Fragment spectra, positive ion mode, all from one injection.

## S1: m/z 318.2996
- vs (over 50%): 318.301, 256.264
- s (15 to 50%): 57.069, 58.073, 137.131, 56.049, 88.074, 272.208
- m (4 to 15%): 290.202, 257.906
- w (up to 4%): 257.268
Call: Ion formula probably C18H40NO3+. (p = 0.75). RT 9.7 min.
Peaks: 318.301 C18H40NO3+ precursor | 256.264 C16H34NO+ (loss of C2H6O2) | 57.069 C4H9+ | 56.049 C3H6N+

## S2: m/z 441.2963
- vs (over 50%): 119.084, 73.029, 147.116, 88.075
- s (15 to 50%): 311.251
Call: Ion formula probably C26H42NaO4+. A better scan would help confirm this. (p = 0.90). RT 9.7 min.
Peaks: 73.029 C3H5O2+
Candidates for C26H42O4 [M+Na]+, with the chance of each: Diisononyl phthalate, CC(C)CCCCCCOC(=O)c1ccccc1C(=O)OCCCCCCC(C)C 30% | bis(2-ethylheptyl) benzene-1,2-dicarboxylate, CCCCCC(CC)COC(=O)c1ccccc1C(=O)OCC(CC)CCCCC 6% | bis(2,5-dimethylheptyl) benzene-1,2-dicarboxylate, CCC(C)CCC(C)COC(=O)c1ccccc1C(=O)OCC(C)CCC(C)CC 4% | bis(2-methyloctyl) benzene-1,2-dicarboxylate, CCCCCCC(C)COC(=O)c1ccccc1C(=O)OCC(C)CCCCCC 4% | other 56%

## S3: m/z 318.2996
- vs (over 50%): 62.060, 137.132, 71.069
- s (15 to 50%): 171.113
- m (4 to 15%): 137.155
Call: Ion formula probably C18H40NO3+. (p = 0.89). RT 9.8 min.
Peaks: 137.132 C10H17+ | 62.060 C2H8NO+

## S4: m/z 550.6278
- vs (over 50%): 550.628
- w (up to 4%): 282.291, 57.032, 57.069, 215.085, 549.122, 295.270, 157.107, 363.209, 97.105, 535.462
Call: Ion formula probably C38H80N+. RT 9.8 min.

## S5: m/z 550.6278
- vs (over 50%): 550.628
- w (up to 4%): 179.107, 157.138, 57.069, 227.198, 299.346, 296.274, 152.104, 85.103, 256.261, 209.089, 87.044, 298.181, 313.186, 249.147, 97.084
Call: Ion formula probably C38H80N+. RT 9.8 min.

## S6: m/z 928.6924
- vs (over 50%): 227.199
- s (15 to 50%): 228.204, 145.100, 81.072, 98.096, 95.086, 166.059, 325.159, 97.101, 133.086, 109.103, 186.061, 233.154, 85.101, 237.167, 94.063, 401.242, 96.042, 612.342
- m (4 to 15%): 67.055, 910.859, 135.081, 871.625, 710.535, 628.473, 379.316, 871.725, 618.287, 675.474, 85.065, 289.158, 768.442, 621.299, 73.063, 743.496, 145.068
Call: Small ions: 145.100 C11H13+, 135.081 C9H11O+, 133.086 C6H13O3+, 98.096 C6H12N+, 97.101 C7H13+, 95.086 C7H11+, 85.101 C6H13+. RT 9.8 min.

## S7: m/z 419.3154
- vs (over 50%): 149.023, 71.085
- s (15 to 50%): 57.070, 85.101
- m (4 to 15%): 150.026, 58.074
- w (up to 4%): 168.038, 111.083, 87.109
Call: Formula candidates: C26H43O4+ (score 0.88, explains 63%). If right, neutral C26H42O4, [M+H]+. Under C26H43O4+: assigned ions: 149.023 C8H5O3+, 85.101 C6H13+, 71.085 C5H11+, 57.070 C4H9+. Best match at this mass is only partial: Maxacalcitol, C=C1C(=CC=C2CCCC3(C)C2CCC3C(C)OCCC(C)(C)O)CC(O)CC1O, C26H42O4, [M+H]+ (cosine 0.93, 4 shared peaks). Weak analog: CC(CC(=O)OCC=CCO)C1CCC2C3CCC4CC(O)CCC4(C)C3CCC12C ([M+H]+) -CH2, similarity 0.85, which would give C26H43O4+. RT 9.8 min.

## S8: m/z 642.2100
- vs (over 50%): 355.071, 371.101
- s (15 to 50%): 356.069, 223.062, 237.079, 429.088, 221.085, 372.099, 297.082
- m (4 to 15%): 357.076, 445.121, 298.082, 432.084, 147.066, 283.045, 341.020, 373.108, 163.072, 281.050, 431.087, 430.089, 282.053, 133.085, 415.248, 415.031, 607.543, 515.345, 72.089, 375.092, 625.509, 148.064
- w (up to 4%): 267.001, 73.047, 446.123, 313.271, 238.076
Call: Reads as siloxane background ion. A better scan would help confirm this. (p = 0.93). RT 9.8 min.

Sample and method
Organism: Tunicata
Instrument: 6545 Q-TOF LC/MS
Preparation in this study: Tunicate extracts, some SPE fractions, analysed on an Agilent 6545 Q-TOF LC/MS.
Material: tunicate
Method: Agilent 6545 Q-TOF LC/MS
Study: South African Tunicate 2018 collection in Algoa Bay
